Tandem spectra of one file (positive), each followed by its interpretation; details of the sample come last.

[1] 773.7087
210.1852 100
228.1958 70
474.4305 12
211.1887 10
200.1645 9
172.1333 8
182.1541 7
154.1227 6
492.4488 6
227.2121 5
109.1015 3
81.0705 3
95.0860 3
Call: Fragments with one fitting formula: 172.1333 C9H18NO2+, 154.1227 C9H16NO+. Elutes at 720 s.

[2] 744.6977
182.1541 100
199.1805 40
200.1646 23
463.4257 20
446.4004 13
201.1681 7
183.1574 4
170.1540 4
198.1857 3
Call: Formula candidates: C47H90N3O3+ (score 0.28, explains 83%). Elutes at 724 s.

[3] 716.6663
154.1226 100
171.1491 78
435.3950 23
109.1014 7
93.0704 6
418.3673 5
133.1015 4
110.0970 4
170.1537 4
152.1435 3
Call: Fragments with one fitting formula: 171.1491 C9H19N2O+, 154.1226 C9H16NO+, 109.1014 C8H13+, 93.0704 C7H9+. Formula candidates: C45H86N3O3+ (score 0.29, explains 85%). Elutes at 727 s.

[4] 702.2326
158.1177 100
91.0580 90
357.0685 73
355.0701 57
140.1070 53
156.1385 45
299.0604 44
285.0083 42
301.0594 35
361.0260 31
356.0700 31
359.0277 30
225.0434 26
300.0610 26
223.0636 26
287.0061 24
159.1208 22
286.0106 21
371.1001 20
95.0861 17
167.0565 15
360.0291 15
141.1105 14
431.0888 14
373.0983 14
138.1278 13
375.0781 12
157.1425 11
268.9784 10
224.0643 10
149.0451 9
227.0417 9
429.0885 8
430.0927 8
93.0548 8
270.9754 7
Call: Fragments with one fitting formula: 167.0565 C6H7N4O2+, 158.1177 C8H16NO2+, 156.1385 C9H18NO+, 149.0451 C5H9O5+, 140.1070 C8H14NO+, 138.1278 C9H16N+, 95.0861 C7H11+, 93.0548 C3H9O3+. Elutes at 734 s.

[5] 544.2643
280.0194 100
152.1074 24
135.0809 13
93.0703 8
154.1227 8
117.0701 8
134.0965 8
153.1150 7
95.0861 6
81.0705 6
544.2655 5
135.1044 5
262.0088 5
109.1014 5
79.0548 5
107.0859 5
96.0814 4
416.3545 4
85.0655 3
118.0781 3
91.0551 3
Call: Fragments with one fitting formula: 154.1227 C9H16NO+, 152.1074 C9H14NO+, 135.0809 C9H11O+, 134.0965 C9H12N+, 117.0701 C9H9+, 109.1014 C8H13+, 95.0861 C7H11+, 93.0703 C7H9+, 81.0705 C6H9+. Elutes at 740 s.

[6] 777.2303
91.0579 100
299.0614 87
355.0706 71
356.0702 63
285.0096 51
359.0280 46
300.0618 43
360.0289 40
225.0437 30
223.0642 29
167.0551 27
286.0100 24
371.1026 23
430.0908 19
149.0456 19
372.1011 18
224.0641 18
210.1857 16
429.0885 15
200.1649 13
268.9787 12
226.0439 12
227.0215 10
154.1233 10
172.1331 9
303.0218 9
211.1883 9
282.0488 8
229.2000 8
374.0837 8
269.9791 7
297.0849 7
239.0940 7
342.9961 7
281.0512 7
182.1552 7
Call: Likely siloxane background ion. Elutes at 744 s.

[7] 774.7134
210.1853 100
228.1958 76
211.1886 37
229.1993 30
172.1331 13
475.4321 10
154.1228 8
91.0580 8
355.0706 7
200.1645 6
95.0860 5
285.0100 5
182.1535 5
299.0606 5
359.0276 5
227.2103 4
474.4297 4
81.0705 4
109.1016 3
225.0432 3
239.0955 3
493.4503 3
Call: Fragments with one fitting formula: 154.1228 C9H16NO+, 95.0860 C7H11+. Elutes at 758 s.

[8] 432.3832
93.0704 100 C7H9+
133.1012 85 C10H13+
151.1117 57 C10H15O+
168.1381 43 C10H18NO+
110.0967 17 C7H12N+
150.1274 17 C10H16N+
282.2797 12 C18H36NO+
91.0547 11 C7H7+
432.3791 10
81.0704 9 C6H9+
105.0701 8 C8H9+
107.0861 8 C8H11+
119.0858 7 C9H11+
95.0860 7 C7H11+
109.1013 7 C8H13+
247.2425 6 C18H31+
409.3092 4
372.2867 4
211.8661 3
89.0599 3
251.1913 3
250.1298 3
Call: Likely formula C28H49NO2 ([M+H]+, ion C28H50NO2+). Elutes at 761 s.

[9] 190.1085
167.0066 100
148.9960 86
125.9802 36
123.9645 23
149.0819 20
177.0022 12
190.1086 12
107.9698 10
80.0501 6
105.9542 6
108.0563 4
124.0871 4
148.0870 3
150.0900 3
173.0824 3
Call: The ion is C9H12N5+. A better scan would help confirm this. Some main peaks are unassigned, so the spectrum may be mixed. Elutes at 774 s.

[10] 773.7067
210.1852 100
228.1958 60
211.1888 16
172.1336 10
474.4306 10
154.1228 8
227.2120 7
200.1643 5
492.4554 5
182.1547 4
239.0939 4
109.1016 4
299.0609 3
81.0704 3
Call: Fragments with one fitting formula: 172.1336 C9H18NO2+, 154.1228 C9H16NO+. Elutes at 776 s.

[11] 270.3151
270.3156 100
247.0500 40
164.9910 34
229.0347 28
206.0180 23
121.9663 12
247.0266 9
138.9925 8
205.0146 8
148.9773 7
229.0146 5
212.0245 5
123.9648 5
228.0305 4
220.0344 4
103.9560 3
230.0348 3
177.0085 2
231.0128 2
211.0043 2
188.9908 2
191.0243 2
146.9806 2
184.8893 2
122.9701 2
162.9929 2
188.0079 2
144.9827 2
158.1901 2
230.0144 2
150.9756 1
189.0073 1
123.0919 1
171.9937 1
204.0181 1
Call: Ion formula probably C18H40N+. Some main peaks are unassigned, so the spectrum may be mixed. Elutes at 783 s.

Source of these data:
Source given for the study: environmental samples
Instrument: Q Exactive
Preparation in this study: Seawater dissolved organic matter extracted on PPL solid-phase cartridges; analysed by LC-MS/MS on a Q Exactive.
Setting: coastal survey (MBHUI)
Material: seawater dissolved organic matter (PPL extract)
Extract: PPL solid phase extraction
Data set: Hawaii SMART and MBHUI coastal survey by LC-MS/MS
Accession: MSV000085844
